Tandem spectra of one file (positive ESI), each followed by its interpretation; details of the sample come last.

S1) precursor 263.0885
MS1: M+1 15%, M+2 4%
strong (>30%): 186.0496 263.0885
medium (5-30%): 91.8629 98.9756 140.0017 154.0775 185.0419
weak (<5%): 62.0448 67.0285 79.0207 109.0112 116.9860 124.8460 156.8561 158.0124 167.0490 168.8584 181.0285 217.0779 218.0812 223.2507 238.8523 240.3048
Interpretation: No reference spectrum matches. No formula scored well. Losses from the precursor: C6H6 to 185.0419. By mass alone: 67.0285 C3H3N2+. It comes off at 3.9 min. Collision energy 35.

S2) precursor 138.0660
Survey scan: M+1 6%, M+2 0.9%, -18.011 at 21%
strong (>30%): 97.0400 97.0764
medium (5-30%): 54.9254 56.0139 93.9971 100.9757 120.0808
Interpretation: Tentative composition C6H8N3O+. The call may need more than this one scan. It comes off at 3.7 min. Collision energy 35.

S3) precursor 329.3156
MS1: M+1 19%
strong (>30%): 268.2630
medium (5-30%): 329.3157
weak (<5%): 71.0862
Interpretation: [M+H]+ of C19H40N2O2; probably N,N-dimethyl-3-(tetradecanoylamino)propan-1-amine oxide, CCCCCCCCCCCCCC(=O)NCCC[N+](C)(C)[O-] or a near isomer. Class: Fatty Acyls. It comes off at 3.8 min. Collision energy 35.
Ranked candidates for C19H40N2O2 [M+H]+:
- N,N-dimethyl-3-(tetradecanoylamino)propan-1-amine oxide, CCCCCCCCCCCCCC(=O)NCCC[N+](C)(C)[O-]: 0.78
- none of these: 0.22
Assigned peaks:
- 71.0862: C5H11+
- 268.2630: C17H34NO+ (C2H7NO lost)
- 329.3157: C19H41N2O2+ (precursor)

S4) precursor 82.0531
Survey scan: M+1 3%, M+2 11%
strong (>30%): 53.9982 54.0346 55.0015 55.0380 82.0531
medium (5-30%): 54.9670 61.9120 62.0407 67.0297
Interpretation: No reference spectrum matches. No formula scored well. By mass alone: 67.0297 C3H3N2+, 54.0346 C3H4N+. It comes off at 3.8 min. Collision energy 35.

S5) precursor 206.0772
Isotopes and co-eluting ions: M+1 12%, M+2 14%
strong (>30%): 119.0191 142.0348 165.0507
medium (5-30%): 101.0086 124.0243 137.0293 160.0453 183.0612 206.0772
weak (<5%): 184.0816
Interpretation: Likely magnesium adduct ion: MgC8H12N3O2+. It comes off at 3.7 min. Collision energy 35.

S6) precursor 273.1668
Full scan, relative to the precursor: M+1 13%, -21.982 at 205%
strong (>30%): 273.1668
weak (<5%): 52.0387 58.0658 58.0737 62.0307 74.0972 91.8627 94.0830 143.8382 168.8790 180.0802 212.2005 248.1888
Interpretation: Ion formula C12H26NaO5+; adduct and structure open. Another ion of the same compound would help confirm this. It comes off at 3.8 min. Collision energy 35.

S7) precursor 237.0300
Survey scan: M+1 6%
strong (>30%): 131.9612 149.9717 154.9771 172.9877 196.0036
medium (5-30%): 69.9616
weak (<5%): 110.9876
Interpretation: Reads as inorganic or metal-containing ion. It comes off at 3.6 min. Collision energy 35.

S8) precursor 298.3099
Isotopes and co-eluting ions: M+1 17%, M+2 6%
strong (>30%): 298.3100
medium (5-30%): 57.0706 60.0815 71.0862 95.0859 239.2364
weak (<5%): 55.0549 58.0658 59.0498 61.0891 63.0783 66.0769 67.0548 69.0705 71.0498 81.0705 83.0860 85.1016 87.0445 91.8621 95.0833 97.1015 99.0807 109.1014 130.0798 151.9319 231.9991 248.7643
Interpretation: Ion C19H40NO+, likely [M]+ of C19H40NO; structure open. It comes off at 3.7 min. Collision energy 35.
Ranked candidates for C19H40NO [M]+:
- CCCCCCCCCCCCC(=O)CCC[N+](C)(C)C (in silico): 0.15
- trimethyl(5-oxohexadecyl)azanium, CCCCCCCCCCCC(=O)CCCC[N+](C)(C)C: 0.05
- none of these: 0.80
Assigned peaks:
- 55.0549: C4H7+
- 57.0706: C4H9+
- 58.0658: C3H8N+
- 59.0498: C3H7O+
- 60.0815: C3H10N+
- 67.0548: C5H7+
- 69.0705: C5H9+
- 71.0498: C4H7O+
- 71.0862: C5H11+
- 81.0705: C6H9+
- 83.0860: C6H11+
- 85.1016: C6H13+
- 95.0859: C7H11+
- 97.1015: C7H13+
- 99.0807: C6H11O+
- 109.1014: C8H13+
- 239.2364: C16H31O+ (C3H9N lost)
- 298.3100: C19H40NO+ (precursor)

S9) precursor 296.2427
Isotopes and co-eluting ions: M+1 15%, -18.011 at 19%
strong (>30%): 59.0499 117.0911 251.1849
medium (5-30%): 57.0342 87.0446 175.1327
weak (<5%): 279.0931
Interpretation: Tentative composition C14H34NO5+. It comes off at 3.9 min. Collision energy 35.
Ranked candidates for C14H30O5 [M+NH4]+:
- CCOCC(C)OCC(C)OCC(C)OCC(C)O: 0.27
- 2-[2-[2-(2-ethoxypropoxy)propoxy]propoxy]propan-1-ol, CCOC(C)COC(C)COC(C)COC(C)CO: 0.08
- CCOCCCOCCCOCCCOCCCO (in silico): 0.03
- none of these: 0.62
Assigned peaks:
- 57.0342: C3H5O+
- 59.0499: C3H7O+
- 87.0446: C4H7O2+
- 117.0911: C6H13O2+
- 251.1849: C12H27O5+ (C2H7N lost)

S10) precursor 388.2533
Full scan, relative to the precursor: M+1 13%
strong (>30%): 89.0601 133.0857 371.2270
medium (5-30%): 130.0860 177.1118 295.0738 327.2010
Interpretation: [M+NH4]+ of C16H34O9, probably Octaethylene glycol, OCCOCCOCCOCCOCCOCCOCCOCCO. Class: Organooxygen compounds. It comes off at 3.6 min. Collision energy 35.
Ranked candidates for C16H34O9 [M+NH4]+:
- Octaethylene glycol, OCCOCCOCCOCCOCCOCCOCCOCCO: 0.90
- none of these: 0.10
Assigned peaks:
- 89.0601: C4H9O2+
- 133.0857: C6H13O3+
- 177.1118: C8H17O4+
- 327.2010: C14H31O8+ (C2H7NO lost)
- 371.2270: C16H35O9+ (NH3 lost)

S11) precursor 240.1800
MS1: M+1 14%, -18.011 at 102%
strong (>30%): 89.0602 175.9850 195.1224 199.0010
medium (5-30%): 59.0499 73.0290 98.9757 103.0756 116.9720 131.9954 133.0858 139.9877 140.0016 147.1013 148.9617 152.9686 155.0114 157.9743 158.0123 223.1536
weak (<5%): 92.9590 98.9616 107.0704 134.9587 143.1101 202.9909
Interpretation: Ion C10H26NO5+, likely [M+NH4]+ of C10H22O5; structure open. Much of the strong signal is not assigned to this ion. It comes off at 3.6 min. Collision energy 35.

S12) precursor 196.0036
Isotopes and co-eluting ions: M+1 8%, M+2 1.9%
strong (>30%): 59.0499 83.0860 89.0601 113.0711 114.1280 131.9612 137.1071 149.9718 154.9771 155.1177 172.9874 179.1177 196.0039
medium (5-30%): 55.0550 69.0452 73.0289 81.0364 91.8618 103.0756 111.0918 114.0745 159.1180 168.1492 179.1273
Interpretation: Reads as inorganic or metal-containing ion. This scan alone may not settle the call. It comes off at 3.7 min. Collision energy 35.

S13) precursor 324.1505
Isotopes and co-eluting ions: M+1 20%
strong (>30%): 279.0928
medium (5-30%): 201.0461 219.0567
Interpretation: Tentative composition C20H23NOP+. It comes off at 3.8 min. Collision energy 35.
Assigned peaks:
- 201.0461: C12H10OP+
- 279.0928: C18H16OP+ (C2H7N lost)

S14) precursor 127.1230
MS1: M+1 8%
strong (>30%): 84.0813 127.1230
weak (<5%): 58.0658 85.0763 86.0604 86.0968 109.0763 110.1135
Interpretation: Ion C7H15N2+, likely [M+H]+ of C7H14N2; structure open. It comes off at 3.7 min. Collision energy 35.
Assigned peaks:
- 58.0658: C3H8N+ (C4H7N lost)
- 84.0813: C5H10N+ (C2H5N lost)
- 85.0763: C4H9N2+ (C3H6 lost)
- 86.0968: C5H12N+ (C2H3N lost)
- 127.1230: C7H15N2+ (precursor)

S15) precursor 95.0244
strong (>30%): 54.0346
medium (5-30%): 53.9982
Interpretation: Tentative composition C4H3N2O+. May be an in-source fragment. Much of the strong signal is not assigned to this ion. The spectrum may be mixed. It comes off at 3.7 min. Collision energy 35.

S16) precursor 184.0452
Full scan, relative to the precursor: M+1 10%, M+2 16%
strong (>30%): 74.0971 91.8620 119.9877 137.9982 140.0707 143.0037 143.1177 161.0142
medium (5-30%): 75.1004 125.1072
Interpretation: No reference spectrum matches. No formula scored well. It comes off at 3.7 min. Collision energy 35.

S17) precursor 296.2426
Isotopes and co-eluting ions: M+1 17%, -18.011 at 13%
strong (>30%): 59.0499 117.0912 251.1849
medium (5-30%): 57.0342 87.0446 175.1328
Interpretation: Tentative composition C14H34NO5+. It comes off at 3.7 min. Collision energy 35.
Ranked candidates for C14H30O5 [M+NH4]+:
- CCOCC(C)OCC(C)OCC(C)OCC(C)O: 0.27
- 2-[2-[2-(2-ethoxypropoxy)propoxy]propoxy]propan-1-ol, CCOC(C)COC(C)COC(C)COC(C)CO: 0.08
- CCOCCCOCCCOCCCOCCCO (in silico): 0.03
- none of these: 0.62
Assigned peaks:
- 57.0342: C3H5O+
- 59.0499: C3H7O+
- 87.0446: C4H7O2+
- 117.0912: C6H13O2+
- 251.1849: C12H27O5+ (C2H7N lost)

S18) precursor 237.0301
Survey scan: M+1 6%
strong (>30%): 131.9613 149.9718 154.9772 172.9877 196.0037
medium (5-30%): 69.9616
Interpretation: Reads as inorganic or metal-containing ion. It comes off at 3.9 min. Collision energy 35.

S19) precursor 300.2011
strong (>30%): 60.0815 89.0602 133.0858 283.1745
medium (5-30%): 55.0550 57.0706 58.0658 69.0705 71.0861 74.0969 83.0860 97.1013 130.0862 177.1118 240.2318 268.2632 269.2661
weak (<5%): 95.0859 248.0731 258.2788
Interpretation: Tentative composition C12H30NO7+. The call may need more than this one scan. The spectrum may be mixed. It comes off at 3.8 min. Collision energy 35.
Assigned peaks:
- 55.0550: C4H7+
- 57.0706: C4H9+
- 69.0705: C5H9+
- 71.0861: C5H11+
- 83.0860: C6H11+
- 89.0602: C4H9O2+
- 95.0859: C7H11+
- 97.1013: C7H13+
- 133.0858: C6H13O3+
- 283.1745: C12H27O7+ (NH3 lost)

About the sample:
Instrument: Thermo Q Exactive Orbitrap
Run type: blank
Project: Metabolomic analysis of Axon Regeneration in Xenopus laevis Retina
Repository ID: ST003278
